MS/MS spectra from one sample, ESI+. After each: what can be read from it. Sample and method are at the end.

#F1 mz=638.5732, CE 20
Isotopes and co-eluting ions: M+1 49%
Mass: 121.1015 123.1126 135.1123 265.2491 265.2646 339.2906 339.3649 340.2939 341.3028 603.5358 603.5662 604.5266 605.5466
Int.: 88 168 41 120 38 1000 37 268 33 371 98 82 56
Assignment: Ion formula probably C39H76NO5+. Eluted at 330 s.
Peak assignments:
- m/z 121.1015 C9H13+
- m/z 339.2906 C21H39O3+
- m/z 603.5358 C39H71O4+ (H2O + NH3 lost)
- m/z 604.5266 C38H70NO4+ (CH6O lost)

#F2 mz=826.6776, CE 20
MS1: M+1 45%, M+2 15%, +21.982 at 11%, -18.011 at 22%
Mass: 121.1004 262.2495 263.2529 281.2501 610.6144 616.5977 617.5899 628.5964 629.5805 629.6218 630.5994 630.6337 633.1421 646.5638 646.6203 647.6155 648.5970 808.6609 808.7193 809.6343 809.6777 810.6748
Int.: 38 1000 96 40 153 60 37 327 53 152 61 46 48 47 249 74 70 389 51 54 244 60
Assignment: The ion is C48H92NO9+. (p = 0.98). Eluted at 329 s.
Peak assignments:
- m/z 610.6144 C39H80NO3+
- m/z 629.6218 C43H81O2+
- m/z 646.5638 C37H76NO7+
- m/z 647.6155 C46H79O+
- m/z 648.5970 C41H78NO4+
- m/z 808.6609 C48H90NO8+ (H2O lost)
- m/z 809.6777 C48H91NO8+•

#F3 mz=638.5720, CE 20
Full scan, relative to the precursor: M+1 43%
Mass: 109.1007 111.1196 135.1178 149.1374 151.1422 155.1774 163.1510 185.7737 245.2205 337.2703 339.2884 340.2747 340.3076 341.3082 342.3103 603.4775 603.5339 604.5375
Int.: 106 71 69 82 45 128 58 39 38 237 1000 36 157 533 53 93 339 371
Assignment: The ion is C39H76NO5+. Class: Glycerolipids. This scan alone may not settle the call. (p = 0.96). Eluted at 332 s.
Peak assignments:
- m/z 109.1007 C8H13+
- m/z 135.1178 C10H15+
- m/z 339.2884 C21H39O3+
- m/z 341.3082 C24H39N+•
- m/z 603.5339 C39H71O4+ (H2O + NH3 lost)

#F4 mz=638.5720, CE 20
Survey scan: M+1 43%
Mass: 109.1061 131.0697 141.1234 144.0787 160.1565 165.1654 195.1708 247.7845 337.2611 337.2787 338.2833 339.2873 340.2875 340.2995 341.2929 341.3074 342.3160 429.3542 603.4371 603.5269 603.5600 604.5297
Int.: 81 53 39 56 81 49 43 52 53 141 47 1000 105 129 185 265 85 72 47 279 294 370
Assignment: Ion formula probably C39H76NO5+. Class: Glycerolipids. (p = 0.74). Eluted at 331 s.
Peak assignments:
- m/z 131.0697 C6H11O3+
- m/z 337.2787 C24H35N+•
- m/z 339.2873 C21H39O3+
- m/z 340.2995 C24H38N+
- m/z 342.3160 C24H40N+
- m/z 603.5600 C39H73NO3+•
- m/z 604.5297 C38H70NO4+ (CH6O lost)

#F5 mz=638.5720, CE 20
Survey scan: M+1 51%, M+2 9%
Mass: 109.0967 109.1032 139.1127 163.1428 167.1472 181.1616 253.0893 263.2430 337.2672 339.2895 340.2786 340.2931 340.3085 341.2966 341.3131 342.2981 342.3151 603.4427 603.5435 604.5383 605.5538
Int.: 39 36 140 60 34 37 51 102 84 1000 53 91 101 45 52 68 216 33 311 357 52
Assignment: Ion formula probably C39H76NO5+. Class: Glycerolipids. (p = 0.74). Eluted at 331 s.
Peak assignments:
- m/z 139.1127 C9H15O+
- m/z 339.2895 C21H39O3+
- m/z 342.2981 C20H40NO3+
- m/z 342.3151 C24H40N+
- m/z 604.5383 C39H72O4+•

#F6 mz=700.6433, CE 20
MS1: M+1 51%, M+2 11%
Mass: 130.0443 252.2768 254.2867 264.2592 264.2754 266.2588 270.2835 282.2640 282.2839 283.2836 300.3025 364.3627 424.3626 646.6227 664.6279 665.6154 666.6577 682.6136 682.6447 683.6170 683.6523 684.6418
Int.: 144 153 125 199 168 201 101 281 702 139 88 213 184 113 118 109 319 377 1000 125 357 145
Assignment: The ion is C42H86NO6+. This scan alone may not settle the call. Some main peaks are unassigned, so the spectrum may be mixed. Eluted at 328 s.

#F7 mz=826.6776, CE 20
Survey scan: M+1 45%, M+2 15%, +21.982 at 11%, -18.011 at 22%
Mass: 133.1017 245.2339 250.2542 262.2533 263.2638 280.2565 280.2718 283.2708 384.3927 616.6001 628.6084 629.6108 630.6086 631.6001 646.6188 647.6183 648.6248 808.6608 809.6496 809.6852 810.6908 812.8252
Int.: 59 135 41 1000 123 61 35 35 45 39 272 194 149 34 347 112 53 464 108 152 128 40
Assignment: Likely formula C48H91NO9 ([M+H]+, ion C48H92NO9+). Class: Sphingolipids. (p = 0.89). Eluted at 328 s.
Peak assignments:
- m/z 133.1017 C10H13+
- m/z 250.2542 C17H32N+
- m/z 262.2533 C18H32N+
- m/z 630.6086 C46H78+•
- m/z 808.6608 C48H90NO8+ (H2O lost)
- m/z 809.6496 C48H89O9+ (NH3 lost)

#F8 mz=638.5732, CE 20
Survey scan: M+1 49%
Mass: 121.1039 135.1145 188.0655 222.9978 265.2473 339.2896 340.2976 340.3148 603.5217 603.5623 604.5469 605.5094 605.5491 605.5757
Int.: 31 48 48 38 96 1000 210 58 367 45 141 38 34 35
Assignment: The ion is C39H76NO5+. Class: Glycerolipids. This scan alone may not settle the call. (p = 0.96). Eluted at 330 s.
Peak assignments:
- m/z 339.2896 C21H39O3+
- m/z 604.5469 C39H72O4+•

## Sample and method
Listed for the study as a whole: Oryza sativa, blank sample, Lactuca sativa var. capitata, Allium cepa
Instrument: Waters Xevo G2 Q-Tof
Run details: organism: Ananas comosus; tissue: pericarp
Study: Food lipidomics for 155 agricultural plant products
